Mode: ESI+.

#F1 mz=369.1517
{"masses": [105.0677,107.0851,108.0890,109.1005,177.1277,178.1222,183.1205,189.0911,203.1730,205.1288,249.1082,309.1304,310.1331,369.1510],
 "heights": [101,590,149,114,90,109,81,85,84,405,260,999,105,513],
 "label": ["","C8H11+","","C8H13+","C12H17O+ loss of C4H9NaO7","","","C12H13O2+ loss of C4H13NaO6","","","","C14H22NaO6+ loss of C2H4O2","","precursor"]}
Identity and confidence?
Ion formula probably C16H26NaO8+. Confidence 0.89. Eluted at 4.5 min.

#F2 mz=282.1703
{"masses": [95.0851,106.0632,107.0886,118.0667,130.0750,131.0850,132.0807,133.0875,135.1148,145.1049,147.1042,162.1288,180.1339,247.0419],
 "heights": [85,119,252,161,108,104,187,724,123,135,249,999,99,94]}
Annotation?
Ion formula probably C15H24NO4+. Eluted at 4.8 min.

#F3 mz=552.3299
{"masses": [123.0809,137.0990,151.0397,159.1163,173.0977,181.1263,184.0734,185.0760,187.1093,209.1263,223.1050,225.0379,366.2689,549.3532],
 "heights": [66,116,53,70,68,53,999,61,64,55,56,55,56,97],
 "label": ["C8H11O+","","C8H7O3+","C12H15+","","","C5H15NO4P+","","","","","","",""]}
Best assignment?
Ion formula probably C26H51NO9P+. Confidence 0.58. Eluted at 5.0 min.

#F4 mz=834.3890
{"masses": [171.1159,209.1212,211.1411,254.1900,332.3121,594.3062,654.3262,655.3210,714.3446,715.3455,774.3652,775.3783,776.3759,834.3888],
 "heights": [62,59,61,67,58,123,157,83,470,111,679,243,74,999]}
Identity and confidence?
Neutral losses: C6H12O6 to 654.3262. By mass alone: 171.1159 C13H15+. Eluted at 5.8 min.

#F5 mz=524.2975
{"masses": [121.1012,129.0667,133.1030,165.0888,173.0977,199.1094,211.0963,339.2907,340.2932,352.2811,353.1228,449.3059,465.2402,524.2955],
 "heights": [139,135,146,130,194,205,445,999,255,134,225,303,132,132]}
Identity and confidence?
By mass alone: 121.1012 C9H13+. Eluted at 5.9 min.

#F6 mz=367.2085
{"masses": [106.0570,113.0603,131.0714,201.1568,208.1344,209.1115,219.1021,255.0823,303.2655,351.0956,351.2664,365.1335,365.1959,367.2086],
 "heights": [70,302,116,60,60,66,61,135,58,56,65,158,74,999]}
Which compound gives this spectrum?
By mass alone: 113.0603 C6H9O2+. Eluted at 6.4 min.

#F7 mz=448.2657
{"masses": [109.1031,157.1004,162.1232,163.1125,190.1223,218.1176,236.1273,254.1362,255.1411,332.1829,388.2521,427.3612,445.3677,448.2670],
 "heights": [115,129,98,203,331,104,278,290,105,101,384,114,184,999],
 "label": ["","C12H13+","","C11H15O+","C12H16NO+","C13H16NO2+","C13H18NO3+","C11H21NNaO4+ loss of C12H18O2","","C17H27NNaO4+ loss of C6H12O2","","","","precursor"]}
Which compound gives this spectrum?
Ion formula probably C23H39NNaO6+. This scan alone may not settle the call. Confidence 0.78. Eluted at 6.7 min.

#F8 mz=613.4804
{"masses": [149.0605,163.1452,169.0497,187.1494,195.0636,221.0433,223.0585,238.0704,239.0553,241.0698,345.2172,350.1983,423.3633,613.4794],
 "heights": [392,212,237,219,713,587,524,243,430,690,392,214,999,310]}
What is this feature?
Ion formula C39H65O5+; adduct and structure open. This scan alone may not settle the call. Eluted at 8.8 min.

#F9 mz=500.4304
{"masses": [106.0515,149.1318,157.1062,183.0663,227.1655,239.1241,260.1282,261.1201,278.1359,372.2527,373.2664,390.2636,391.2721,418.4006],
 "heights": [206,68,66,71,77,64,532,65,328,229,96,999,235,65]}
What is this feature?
By mass alone: 149.1318 C11H17+. Eluted at 8.9 min.

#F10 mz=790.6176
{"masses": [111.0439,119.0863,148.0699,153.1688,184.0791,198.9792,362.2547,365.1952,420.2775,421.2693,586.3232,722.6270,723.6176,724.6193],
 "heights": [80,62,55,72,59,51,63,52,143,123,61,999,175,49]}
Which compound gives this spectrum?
By mass alone: 119.0863 C9H11+, 111.0439 C6H7O2+. Eluted at 11.6 min.

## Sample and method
Organism: Atta texana
Acquired on: maXis
Setting: fungus garden layer B
Extract: dichloromethane-methanol (2:1)
Material: fungus garden
Method: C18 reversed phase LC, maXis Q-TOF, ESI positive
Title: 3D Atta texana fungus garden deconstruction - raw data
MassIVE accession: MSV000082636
